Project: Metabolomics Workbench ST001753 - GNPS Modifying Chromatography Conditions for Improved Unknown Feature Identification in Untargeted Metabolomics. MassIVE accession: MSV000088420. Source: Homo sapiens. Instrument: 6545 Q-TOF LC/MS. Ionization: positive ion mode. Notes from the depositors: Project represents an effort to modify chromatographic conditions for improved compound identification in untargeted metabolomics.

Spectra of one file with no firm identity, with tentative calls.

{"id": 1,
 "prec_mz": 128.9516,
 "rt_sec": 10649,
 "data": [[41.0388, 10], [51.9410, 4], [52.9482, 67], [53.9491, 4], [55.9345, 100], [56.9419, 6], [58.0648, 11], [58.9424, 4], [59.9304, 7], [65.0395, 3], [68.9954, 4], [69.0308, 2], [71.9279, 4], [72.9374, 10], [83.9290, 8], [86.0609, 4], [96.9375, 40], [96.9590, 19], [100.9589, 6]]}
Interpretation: Likely inorganic or metal-containing ion.

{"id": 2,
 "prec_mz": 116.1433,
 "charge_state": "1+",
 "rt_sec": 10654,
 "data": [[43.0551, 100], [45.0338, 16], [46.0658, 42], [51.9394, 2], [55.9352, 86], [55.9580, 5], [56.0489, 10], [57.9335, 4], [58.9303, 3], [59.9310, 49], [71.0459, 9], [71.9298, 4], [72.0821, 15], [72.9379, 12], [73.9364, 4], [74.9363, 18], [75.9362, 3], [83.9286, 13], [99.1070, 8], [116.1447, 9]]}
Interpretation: Best ion formula, uncertain: C7H18N+. This spectrum alone may not be enough to confirm it. Some main peaks are unassigned, so the spectrum may be mixed.

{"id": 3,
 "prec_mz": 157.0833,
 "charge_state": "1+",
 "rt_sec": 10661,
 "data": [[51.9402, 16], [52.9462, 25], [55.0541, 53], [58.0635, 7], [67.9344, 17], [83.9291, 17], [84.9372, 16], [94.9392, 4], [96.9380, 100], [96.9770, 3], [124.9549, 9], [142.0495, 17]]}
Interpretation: Likely inorganic or metal-containing ion.

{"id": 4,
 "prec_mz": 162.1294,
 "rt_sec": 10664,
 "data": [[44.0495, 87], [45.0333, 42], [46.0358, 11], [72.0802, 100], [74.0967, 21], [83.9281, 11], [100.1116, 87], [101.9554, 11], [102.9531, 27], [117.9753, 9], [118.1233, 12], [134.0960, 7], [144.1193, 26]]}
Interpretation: Neutral losses: H2O to 144.1193. By mass alone: 100.1116 C6H14N+, 74.0967 C4H12N+, 72.0802 C4H10N+, 44.0495 C2H6N+.

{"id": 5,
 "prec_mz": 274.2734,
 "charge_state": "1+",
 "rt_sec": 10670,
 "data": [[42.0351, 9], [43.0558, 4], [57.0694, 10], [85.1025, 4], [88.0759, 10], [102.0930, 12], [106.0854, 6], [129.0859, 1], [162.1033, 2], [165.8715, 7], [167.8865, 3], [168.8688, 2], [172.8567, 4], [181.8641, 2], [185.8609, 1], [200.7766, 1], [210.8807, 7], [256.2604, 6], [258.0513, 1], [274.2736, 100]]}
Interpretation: Composition C16H36NO2+; not identified further.

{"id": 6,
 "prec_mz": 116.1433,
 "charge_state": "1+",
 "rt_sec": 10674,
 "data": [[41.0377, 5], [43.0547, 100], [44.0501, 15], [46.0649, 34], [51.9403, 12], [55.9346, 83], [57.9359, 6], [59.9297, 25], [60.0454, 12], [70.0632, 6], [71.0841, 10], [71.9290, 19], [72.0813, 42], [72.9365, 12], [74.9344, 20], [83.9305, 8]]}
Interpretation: Likely formula C7H17N ([M+H]+, ion C7H18N+).

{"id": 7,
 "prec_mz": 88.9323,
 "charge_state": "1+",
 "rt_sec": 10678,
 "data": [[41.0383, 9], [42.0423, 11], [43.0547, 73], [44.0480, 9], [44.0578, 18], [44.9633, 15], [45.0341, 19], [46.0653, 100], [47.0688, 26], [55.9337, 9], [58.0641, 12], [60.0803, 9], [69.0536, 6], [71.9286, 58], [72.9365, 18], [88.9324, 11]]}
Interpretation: Likely iron adduct ion: FeHO2+.

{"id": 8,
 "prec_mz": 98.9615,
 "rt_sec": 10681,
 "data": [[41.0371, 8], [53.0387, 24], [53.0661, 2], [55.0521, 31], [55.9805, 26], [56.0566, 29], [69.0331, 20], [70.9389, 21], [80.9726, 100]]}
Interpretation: Likely inorganic or metal-containing ion.

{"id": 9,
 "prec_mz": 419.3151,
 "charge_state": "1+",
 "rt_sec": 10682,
 "data": [[43.0545, 39, "C3H7+"], [57.0699, 31, "C4H9+"], [64.9767, 8], [71.0862, 100, "C5H11+"], [75.0087, 15], [85.1006, 35, "C6H13+"], [86.0948, 6], [108.0406, 7], [113.0241, 11], [149.0229, 68, "C8H5O3+"], [149.9160, 3], [163.0629, 7], [167.0308, 16], [273.1638, 6], [273.8142, 3], [281.8123, 3], [294.8382, 4], [329.1370, 6], [354.8045, 2], [355.8221, 9], [367.7998, 5], [419.3177, 5, "C26H43O4+ (precursor)"]]}
Interpretation: [M+H]+ of C26H42O4; a weak lead is Diisononyl phthalate, CC(C)CCCCCCOC(=O)c1ccccc1C(=O)OCCCCCCC(C)C or something close to it. Likely class: Benzene and substituted derivatives.
Structure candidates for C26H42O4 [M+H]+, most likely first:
  Diisononyl phthalate, CC(C)CCCCCCOC(=O)c1ccccc1C(=O)OCCCCCCC(C)C: 0.67
  Bis(3,5,5-trimethylhexyl) phthalate, CC(CCOC(=O)c1ccccc1C(=O)OCCC(C)CC(C)(C)C)CC(C)(C)C: 0.08
  something else: 0.25

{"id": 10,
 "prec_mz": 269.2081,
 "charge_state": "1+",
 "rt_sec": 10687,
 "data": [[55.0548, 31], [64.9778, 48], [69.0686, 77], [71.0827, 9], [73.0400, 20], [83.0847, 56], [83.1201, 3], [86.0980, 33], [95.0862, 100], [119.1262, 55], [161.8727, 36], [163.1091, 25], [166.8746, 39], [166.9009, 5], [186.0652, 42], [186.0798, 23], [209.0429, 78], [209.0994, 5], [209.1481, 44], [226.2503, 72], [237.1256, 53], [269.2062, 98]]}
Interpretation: By mass alone: 55.0548 C4H7+.

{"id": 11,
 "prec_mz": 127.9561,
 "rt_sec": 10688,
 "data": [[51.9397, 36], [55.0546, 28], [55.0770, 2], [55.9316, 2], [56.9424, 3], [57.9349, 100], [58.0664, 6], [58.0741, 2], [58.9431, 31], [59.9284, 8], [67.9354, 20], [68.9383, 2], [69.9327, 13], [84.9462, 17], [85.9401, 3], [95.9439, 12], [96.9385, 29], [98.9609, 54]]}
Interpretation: Likely inorganic or metal-containing ion.

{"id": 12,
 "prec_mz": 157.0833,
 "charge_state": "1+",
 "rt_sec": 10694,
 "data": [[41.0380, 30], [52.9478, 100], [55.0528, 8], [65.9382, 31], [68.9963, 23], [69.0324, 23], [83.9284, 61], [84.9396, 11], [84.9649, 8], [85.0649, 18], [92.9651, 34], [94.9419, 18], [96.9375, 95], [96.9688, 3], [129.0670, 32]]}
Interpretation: Likely inorganic or metal-containing ion.

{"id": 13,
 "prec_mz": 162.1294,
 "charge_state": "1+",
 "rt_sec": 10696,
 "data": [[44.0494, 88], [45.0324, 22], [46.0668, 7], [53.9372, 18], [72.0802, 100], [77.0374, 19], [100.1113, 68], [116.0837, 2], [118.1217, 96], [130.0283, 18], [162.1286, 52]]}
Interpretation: By mass alone: 100.1113 C6H14N+, 72.0802 C4H10N+, 44.0494 C2H6N+.

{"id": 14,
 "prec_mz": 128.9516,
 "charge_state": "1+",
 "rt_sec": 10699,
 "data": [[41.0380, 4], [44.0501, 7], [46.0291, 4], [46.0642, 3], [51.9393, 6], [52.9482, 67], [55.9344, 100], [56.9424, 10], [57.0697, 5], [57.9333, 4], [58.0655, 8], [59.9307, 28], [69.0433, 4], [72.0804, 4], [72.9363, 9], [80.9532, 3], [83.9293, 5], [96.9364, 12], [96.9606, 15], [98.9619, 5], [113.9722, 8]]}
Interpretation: Likely inorganic or metal-containing ion.

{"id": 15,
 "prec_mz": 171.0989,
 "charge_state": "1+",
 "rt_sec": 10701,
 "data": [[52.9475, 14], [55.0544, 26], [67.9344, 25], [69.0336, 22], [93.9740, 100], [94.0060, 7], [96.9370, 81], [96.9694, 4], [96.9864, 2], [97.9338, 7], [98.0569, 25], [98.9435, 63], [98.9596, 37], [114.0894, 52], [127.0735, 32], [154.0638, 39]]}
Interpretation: Unassigned.
